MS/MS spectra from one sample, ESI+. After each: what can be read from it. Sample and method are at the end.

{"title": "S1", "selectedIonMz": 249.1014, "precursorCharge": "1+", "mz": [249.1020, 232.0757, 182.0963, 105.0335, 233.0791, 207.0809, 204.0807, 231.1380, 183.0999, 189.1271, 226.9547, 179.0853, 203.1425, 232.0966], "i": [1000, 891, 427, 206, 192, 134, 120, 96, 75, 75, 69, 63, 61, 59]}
No confident formula. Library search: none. Elutes at 444 s.

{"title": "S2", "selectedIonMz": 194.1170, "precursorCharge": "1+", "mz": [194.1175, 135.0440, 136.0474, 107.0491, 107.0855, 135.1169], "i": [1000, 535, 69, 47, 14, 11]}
No confident formula. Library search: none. Elutes at 445 s.

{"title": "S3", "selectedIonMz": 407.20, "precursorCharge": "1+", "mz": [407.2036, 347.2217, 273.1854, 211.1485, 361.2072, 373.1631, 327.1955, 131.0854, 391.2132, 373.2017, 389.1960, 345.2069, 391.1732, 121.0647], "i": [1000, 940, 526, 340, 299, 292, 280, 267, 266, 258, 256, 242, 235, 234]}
Small ions: 131.0854 C10H11+. No confident formula. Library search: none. Elutes at 446 s.

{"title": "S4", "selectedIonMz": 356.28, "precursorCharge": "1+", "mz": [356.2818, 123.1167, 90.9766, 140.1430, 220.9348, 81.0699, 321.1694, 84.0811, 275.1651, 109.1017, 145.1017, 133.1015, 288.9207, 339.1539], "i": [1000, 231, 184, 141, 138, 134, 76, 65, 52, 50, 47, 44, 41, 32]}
Small ions: 145.1017 C11H13+, 140.1430 C9H18N+, 133.1015 C10H13+, 123.1167 C9H15+, 109.1017 C8H13+, 84.0811 C5H10N+, 81.0699 C6H9+. Commonly read as 84.0811 (lysine or pipecolate immonium), though other structures fit. No confident formula. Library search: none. Elutes at 447 s.

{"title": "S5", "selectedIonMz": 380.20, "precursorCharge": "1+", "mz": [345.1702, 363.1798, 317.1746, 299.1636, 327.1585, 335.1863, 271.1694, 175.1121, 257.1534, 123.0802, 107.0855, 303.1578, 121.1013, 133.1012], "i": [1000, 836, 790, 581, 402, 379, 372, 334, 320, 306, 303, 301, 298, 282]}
Small ions: 133.1012 C10H13+, 121.1013 C9H13+, 107.0855 C8H11+. No confident formula. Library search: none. Elutes at 450 s.

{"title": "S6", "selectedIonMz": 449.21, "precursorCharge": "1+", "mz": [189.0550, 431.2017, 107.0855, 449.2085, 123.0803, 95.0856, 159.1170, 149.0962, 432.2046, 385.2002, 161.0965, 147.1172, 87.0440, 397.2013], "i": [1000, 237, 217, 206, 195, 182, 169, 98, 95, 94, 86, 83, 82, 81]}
Small ions: 159.1170 C12H15+, 147.1172 C11H15+, 107.0855 C8H11+, 95.0856 C7H11+, 87.0440 C4H7O2+. No confident formula. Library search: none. Elutes at 449 s.

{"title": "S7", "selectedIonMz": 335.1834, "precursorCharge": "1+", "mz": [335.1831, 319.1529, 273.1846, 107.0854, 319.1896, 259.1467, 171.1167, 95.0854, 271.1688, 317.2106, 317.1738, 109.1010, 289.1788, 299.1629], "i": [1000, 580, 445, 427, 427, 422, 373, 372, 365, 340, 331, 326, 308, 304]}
Small ions: 171.1167 C13H15+, 109.1010 C8H13+, 107.0854 C8H11+, 95.0854 C7H11+. No confident formula. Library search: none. Elutes at 444 s.

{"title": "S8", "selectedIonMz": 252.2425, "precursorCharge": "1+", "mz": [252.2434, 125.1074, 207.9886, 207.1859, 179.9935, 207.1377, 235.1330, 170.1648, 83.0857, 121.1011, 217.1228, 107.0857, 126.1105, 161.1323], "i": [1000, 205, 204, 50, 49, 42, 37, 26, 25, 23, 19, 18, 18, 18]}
Small ions: 170.1648 C9H20N3+, 125.1074 C7H13N2+, 121.1011 C9H13+, 107.0857 C8H11+, 83.0857 C6H11+. No confident formula. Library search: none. Elutes at 445 s.

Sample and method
Source given for the study: environmental samples
Acquired on: Q Exactive
Preparation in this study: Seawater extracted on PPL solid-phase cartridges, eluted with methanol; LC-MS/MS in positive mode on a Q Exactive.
Material: seawater dissolved organic matter
Method: positive mode
Extract: PPL solid-phase extraction
Title: Marine DOM Hawaii K-Bay Survey
